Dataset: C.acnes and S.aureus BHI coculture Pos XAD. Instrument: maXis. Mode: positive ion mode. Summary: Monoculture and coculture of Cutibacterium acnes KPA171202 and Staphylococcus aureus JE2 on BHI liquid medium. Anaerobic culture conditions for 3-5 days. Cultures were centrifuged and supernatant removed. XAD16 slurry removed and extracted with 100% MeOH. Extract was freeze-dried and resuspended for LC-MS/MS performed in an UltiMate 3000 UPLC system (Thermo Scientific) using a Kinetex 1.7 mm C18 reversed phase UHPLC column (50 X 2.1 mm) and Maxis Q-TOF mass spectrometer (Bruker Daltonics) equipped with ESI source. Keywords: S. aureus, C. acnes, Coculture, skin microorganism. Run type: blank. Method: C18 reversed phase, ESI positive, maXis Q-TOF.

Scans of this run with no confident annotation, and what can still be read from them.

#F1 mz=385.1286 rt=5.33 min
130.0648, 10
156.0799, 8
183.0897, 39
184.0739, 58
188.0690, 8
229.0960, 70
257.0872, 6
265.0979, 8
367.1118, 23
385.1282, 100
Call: By mass alone: 156.0799 C11H10N+, 130.0648 C9H8N+.

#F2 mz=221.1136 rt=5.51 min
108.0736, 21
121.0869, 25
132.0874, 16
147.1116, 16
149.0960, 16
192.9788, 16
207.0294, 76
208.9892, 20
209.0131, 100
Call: By mass alone: 147.1116 C6H15N2O2+.

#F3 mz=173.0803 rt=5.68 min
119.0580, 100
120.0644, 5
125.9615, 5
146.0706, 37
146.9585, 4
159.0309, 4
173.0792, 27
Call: Neutral losses: HCN to 146.0706.

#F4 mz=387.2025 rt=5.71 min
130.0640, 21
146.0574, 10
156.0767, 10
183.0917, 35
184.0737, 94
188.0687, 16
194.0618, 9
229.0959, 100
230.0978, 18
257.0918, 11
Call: By mass alone: 130.0640 C9H8N+. Commonly read as 130.0640 (indole methylene), though other structures fit. Tentative formulas, best first: C20H27N4O4+ (84% of fragment height).

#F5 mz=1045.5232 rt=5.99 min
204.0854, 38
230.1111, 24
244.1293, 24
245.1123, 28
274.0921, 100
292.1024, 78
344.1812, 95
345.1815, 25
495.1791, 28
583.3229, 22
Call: Unknown.

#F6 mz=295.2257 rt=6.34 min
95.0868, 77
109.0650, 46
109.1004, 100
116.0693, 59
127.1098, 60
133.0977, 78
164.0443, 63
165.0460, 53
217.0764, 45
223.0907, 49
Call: Ion formula C18H31O3+; adduct and structure open.

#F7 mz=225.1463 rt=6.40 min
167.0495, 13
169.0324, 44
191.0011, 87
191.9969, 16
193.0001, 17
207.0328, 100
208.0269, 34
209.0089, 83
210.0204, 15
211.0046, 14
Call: Best ion formula, uncertain: C13H21O3+. This spectrum alone may not be enough to confirm it.

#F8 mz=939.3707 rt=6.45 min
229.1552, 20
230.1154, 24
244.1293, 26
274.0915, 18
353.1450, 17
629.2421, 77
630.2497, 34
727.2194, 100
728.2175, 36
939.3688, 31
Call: No annotation.
